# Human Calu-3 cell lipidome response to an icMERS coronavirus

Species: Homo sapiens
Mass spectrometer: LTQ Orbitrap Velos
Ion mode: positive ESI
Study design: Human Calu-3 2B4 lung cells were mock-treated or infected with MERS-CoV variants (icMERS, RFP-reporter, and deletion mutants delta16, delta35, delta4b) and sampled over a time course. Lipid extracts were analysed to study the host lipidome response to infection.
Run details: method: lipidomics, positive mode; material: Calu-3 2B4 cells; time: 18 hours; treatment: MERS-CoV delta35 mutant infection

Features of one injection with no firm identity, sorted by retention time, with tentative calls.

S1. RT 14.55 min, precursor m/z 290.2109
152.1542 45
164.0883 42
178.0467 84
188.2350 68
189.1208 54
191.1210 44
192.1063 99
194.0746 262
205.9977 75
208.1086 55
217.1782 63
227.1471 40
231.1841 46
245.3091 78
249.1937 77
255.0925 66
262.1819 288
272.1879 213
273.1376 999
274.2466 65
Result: Tentative composition C18H28NO2+. Some main peaks are unassigned, so the spectrum may be mixed.

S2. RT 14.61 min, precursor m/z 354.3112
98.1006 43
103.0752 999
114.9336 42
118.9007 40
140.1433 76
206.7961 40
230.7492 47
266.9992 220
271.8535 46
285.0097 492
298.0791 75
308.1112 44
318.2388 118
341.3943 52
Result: Reads as siloxane background ion.

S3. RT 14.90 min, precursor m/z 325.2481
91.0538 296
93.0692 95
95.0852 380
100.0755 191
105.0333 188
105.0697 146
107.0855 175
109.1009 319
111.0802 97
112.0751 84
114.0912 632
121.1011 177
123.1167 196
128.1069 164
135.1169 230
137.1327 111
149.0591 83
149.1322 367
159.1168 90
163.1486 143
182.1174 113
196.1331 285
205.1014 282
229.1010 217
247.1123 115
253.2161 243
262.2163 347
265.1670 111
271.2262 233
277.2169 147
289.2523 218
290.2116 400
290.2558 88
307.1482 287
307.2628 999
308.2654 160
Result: Tentative composition C18H33N2O3+. This scan alone may not settle the call.
Peak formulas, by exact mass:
  91.0538 = C7H7+
  93.0692 = C7H9+
  95.0852 = C7H11+
  100.0755 = C5H10NO+
  105.0333 = C7H5O+
  105.0697 = C8H9+
  107.0855 = C8H11+
  109.1009 = C8H13+
  111.0802 = C7H11O+
  112.0751 = C6H10NO+
  114.0912 = C6H12NO+
  121.1011 = C9H13+
  123.1167 = C9H15+
  128.1069 = C7H14NO+
  135.1169 = C10H15+
  137.1327 = C10H17+
  149.0591 = C9H9O2+
  149.1322 = C11H17+
  159.1168 = C12H15+
  163.1486 = C12H19+
  182.1174 = C10H16NO2+
  196.1331 = C11H18NO2+
  253.2161 = C16H29O2+ (loss of C2H4N2O)
  262.2163 = C17H28NO+ (loss of CH5NO2)
  265.1670 = C15H23NO3+•
  271.2262 = C16H31O3+ (loss of C2H2N2)
  290.2116 = C18H28NO2+ (loss of H2O + NH3)

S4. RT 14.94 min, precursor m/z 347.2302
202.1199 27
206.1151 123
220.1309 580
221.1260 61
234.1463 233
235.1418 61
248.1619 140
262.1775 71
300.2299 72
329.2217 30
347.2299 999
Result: Tentative composition C18H32N2NaO3+.
Peak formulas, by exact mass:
  202.1199 = C11H17NNaO+
  206.1151 = C10H17NNaO2+
  220.1309 = C11H19NNaO2+
  221.1260 = C10H18N2NaO2+
  234.1463 = C12H21NNaO2+
  235.1418 = C11H20N2NaO2+
  248.1619 = C13H23NNaO2+ (loss of C5H9NO)
  262.1775 = C14H25NNaO2+ (loss of C4H7NO)
  347.2299 = precursor

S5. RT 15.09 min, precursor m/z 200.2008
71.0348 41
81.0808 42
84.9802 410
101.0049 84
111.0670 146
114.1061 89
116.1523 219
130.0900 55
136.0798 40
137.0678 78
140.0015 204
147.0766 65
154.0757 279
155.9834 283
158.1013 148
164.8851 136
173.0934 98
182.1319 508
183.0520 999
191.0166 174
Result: Tentative composition C12H26NO+. This scan alone may not settle the call. Some main peaks are unassigned, so the spectrum may be mixed.

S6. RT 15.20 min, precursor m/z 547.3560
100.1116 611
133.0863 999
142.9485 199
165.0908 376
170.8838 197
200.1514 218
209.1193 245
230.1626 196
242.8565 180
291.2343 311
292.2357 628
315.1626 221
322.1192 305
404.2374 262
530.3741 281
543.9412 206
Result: Small ions: 133.0863 C6H13O3+, 100.1116 C6H14N+. Tentative formulas, best first: C31H51N2O4S+ (68% of fragment height). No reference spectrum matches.

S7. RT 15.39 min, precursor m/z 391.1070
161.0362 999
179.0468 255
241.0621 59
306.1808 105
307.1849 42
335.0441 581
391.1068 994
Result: Reads as metal adduct ion.

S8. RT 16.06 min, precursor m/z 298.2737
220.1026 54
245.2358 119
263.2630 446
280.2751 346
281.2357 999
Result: The ion is C18H36NO2+. This scan alone may not settle the call.

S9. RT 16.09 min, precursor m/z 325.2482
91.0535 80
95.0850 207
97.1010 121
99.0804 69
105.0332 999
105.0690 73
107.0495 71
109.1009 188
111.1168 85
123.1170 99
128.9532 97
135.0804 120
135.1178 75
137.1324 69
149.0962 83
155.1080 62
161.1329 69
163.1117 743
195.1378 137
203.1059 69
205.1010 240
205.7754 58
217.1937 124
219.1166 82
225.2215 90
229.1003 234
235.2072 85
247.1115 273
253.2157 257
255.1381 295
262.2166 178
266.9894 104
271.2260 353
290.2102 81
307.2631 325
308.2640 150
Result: Tentative composition C18H33N2O3+. This scan alone may not settle the call.
Peak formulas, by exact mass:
  91.0535 = C7H7+
  95.0850 = C7H11+
  97.1010 = C7H13+
  99.0804 = C6H11O+
  105.0332 = C7H5O+
  105.0690 = C8H9+
  107.0495 = C7H7O+
  109.1009 = C8H13+
  111.1168 = C8H15+
  123.1170 = C9H15+
  135.0804 = C9H11O+
  135.1178 = C10H15+
  137.1324 = C10H17+
  149.0962 = C10H13O+
  161.1329 = C12H17+
  163.1117 = C11H15O+
  195.1378 = C12H19O2+
  225.2215 = C15H29O+
  253.2157 = C16H29O2+ (loss of C2H4N2O)
  262.2166 = C17H28NO+ (loss of CH5NO2)
  271.2260 = C16H31O3+ (loss of C2H2N2)

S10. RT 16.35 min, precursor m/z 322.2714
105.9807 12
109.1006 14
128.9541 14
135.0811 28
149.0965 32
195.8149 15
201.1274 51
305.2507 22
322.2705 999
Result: Small ions: 109.1006 C8H13+. Formula: undetermined. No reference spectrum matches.

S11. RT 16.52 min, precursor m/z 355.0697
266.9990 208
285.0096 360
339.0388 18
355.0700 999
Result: Reads as siloxane background ion.

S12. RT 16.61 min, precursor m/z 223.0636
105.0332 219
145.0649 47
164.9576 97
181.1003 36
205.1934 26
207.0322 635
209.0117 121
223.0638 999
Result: Reads as siloxane background ion.

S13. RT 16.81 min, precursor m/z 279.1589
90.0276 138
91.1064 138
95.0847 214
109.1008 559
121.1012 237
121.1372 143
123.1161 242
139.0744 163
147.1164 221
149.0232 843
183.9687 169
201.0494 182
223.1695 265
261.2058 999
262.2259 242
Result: Ion C16H23O4+, likely [M+H]+ of C16H22O4; structure open. Class: Benzene and substituted derivatives.
Peak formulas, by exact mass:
  95.0847 = C7H11+
  109.1008 = C8H13+
  121.1012 = C9H13+
  123.1161 = C9H15+
  139.0744 = C8H11O2+
  147.1164 = C11H15+
  149.0232 = C8H5O3+
  223.1695 = C14H23O2+ (loss of C2O2)

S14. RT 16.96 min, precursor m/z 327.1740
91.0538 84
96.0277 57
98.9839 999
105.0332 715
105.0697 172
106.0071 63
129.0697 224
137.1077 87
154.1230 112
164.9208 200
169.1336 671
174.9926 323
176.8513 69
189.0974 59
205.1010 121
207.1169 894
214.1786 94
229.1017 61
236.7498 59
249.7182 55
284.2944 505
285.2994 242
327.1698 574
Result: Tentative composition C24H23O+.

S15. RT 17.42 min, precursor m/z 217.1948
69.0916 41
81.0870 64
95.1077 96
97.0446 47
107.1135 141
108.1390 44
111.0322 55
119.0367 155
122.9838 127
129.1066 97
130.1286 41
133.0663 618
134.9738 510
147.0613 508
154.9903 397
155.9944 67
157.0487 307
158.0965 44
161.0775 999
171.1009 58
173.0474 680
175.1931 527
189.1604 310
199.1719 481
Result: The ion is C16H25+. This scan alone may not settle the call. Some main peaks are unassigned, so the spectrum may be mixed.

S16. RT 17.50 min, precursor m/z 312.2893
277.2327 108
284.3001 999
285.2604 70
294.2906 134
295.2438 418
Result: The ion is C19H38NO2+. Some main peaks are unassigned, so the spectrum may be mixed.
